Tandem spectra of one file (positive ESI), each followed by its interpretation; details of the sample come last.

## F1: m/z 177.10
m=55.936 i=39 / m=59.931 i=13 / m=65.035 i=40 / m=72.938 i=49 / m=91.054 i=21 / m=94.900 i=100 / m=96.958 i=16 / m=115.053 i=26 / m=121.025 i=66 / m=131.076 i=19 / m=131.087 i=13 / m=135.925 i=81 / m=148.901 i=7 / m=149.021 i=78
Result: Reads as inorganic or metal-containing ion. A better scan would help confirm this. tR 9.1 min.

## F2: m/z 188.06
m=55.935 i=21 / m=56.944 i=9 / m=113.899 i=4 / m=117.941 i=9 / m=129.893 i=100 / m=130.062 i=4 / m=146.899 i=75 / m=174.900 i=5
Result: Reads as inorganic or metal-containing ion. tR 9.2 min.

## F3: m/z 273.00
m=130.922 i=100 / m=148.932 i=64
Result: Reads as inorganic or metal-containing ion. A better scan would help confirm this. tR 9.2 min.

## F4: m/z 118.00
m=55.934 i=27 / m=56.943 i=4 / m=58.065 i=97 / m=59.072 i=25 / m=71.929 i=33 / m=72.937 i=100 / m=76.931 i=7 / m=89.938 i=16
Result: Reads as inorganic or metal-containing ion. tR 9.1 min.

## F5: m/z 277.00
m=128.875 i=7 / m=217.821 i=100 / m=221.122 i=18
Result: Reads as inorganic or metal-containing ion. A better scan would help confirm this. tR 9.1 min.

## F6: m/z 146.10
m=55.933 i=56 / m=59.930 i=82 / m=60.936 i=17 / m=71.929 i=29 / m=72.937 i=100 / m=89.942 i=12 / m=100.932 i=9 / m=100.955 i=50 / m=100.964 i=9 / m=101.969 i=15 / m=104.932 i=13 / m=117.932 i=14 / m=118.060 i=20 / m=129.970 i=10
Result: Reads as inorganic or metal-containing ion. tR 9.1 min.

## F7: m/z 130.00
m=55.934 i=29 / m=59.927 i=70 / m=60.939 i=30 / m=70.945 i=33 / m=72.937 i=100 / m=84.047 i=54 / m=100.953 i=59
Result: Reads as inorganic or metal-containing ion. tR 9.1 min.

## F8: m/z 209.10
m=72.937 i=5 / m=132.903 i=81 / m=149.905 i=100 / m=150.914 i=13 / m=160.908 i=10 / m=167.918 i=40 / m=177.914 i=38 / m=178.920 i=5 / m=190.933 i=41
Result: Reads as inorganic or metal-containing ion. tR 9.1 min.

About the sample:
Instrument: ABI Sciex 5600 TripleTOF
Study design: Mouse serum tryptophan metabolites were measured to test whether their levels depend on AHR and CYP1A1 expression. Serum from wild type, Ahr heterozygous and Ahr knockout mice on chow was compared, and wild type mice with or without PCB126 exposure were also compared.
Run type: standard
Sample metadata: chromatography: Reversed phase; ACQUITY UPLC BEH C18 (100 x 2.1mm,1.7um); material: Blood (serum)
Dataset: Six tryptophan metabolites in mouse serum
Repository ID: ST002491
